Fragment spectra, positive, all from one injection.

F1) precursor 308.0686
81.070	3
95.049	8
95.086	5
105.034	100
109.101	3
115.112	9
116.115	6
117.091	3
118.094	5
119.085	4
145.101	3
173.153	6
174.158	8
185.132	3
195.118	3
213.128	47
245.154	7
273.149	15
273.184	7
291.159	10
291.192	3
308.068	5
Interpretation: By mass alone: 95.049 C6H7O+. tR 550 s.

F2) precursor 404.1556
114.091	100	C6H12NO+
173.096	10	C12H13O+
215.107	12	C14H15O2+
245.082	10	C14H13O4+
259.096	16	C15H15O4+
277.107	14	C15H17O5+
287.091	18	C16H15O5+
291.135	20
305.069	10
305.102	30	C16H17O6+ loss of CH9NO4
315.087	10	C17H15O6+ loss of H11NO4
323.077	13	C15H15O8+ loss of C2H11NO2
323.113	30	C16H19O7+ loss of CH7NO3
333.098	23	C17H17O7+ loss of H9NO3
333.133	10
341.123	11	C16H21O8+ loss of CH5NO2
351.070	12
351.108	32	C17H19O8+ loss of 2 H2O + NH3
351.144	9
369.082	16
369.119	28	C17H21O9+ loss of H2O + NH3
387.129	11	C17H23O10+ loss of NH3
Interpretation: Ion formula probably C17H26NO10+. (p = 0.57). tR 164 s.

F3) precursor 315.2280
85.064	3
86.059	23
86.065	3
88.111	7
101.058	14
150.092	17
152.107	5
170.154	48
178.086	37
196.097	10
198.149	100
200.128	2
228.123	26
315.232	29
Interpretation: By mass alone: 170.154 C10H20NO+. Ranked ion formulas (unconfirmed): C16H31N2O4+, score 0.34. tR 381 s.

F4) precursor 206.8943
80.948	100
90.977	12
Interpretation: Probably not a sample metabolite as such: salt cluster ion, CHO2Cl2Na4+. (p = 0.97). tR 63 s.

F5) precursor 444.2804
80.055	7
81.070	9	C6H9+
87.044	9	C4H7O2+
89.060	48	C4H9O2+
99.044	12	C5H7O2+
111.044	11	C6H7O2+
117.055	62	C5H9O3+
133.086	33	C6H13O3+
149.023	89	C8H5O3+
155.070	23	C8H11O3+
173.081	100	C8H13O4+
177.113	8	C8H17O4+
193.050	41	C10H9O4+
217.107	9	C10H17O5+
261.134	10
345.171	7
349.165	7
363.181	8
367.176	8
391.176	11
409.146	8
409.187	12
Interpretation: Ion formula probably C19H42NO10+. This ion alone may not settle the call. (p = 0.79). tR 390 s.

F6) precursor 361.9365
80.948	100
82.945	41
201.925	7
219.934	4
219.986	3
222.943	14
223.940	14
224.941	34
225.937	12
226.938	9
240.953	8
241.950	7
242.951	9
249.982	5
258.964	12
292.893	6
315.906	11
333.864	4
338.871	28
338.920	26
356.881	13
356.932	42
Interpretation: Reads as inorganic or metal-containing ion. (p = 0.80). tR 36 s.

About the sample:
Source given for the study: environmental samples
Mass spectrometer: Q Exactive
Run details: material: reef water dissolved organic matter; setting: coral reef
Study: Moorea2021 Diel PearlJam Recharge
Repository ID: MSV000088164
